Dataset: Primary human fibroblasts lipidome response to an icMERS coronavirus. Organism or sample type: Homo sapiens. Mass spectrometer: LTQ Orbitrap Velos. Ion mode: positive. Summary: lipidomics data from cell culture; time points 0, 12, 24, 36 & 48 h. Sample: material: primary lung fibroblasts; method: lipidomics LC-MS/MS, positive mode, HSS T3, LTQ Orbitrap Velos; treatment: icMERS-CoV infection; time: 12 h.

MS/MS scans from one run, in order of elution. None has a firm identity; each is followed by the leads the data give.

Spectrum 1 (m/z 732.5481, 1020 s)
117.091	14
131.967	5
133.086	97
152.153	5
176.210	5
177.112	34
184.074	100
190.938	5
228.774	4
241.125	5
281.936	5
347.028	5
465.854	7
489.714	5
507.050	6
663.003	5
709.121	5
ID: Small ions: 133.086 C6H13O3+, 117.091 C6H13O2+. Possible markers: 133.086 (polyethylene glycol unit). Formula: undetermined. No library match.

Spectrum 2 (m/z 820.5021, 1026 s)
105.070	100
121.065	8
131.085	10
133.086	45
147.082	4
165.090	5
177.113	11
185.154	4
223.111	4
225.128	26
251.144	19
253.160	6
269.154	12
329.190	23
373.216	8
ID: Small ions: 133.086 C6H13O3+, 131.085 C10H11+, 121.065 C8H9O+, 105.070 C8H9+. Possible markers: 133.086 (polyethylene glycol unit). Formula: undetermined. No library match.

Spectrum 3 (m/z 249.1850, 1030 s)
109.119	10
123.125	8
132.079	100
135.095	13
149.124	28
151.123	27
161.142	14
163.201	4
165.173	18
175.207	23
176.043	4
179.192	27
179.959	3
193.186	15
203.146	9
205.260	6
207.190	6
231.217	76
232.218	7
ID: The ion is C16H25O2+. This scan alone may not settle the call. Much of the strong signal is not assigned to this ion.

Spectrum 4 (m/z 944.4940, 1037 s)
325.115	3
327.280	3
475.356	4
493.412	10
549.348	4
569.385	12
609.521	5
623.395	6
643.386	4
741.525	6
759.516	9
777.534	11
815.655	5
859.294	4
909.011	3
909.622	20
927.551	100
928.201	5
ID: Ion formula probably C57H70NO11+. This scan alone may not settle the call. Much of the strong signal is not assigned to this ion.

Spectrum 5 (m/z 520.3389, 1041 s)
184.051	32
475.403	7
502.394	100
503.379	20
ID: The ion is C26H51NO7P+. This scan alone may not settle the call. Much of the strong signal is not assigned to this ion.

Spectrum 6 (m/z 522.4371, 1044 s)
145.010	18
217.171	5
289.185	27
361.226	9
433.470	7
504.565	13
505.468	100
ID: Ion formula probably C28H60NO7+. This ion alone may not settle the call. Much of the strong signal is not assigned to this ion.

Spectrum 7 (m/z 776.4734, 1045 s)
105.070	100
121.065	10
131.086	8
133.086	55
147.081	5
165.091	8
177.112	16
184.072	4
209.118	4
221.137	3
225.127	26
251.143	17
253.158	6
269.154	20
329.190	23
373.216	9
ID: Small ions: 133.086 C6H13O3+, 131.086 C10H11+, 121.065 C8H9O+, 105.070 C8H9+. Possible markers: 133.086 (polyethylene glycol unit). Formula: undetermined. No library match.

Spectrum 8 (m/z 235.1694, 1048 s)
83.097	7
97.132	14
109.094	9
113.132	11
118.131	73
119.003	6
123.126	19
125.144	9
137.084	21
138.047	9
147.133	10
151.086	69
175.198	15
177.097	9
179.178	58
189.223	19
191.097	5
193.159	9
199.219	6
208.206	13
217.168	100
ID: The ion is C15H23O2+. This scan alone may not settle the call. Much of the strong signal is not assigned to this ion.
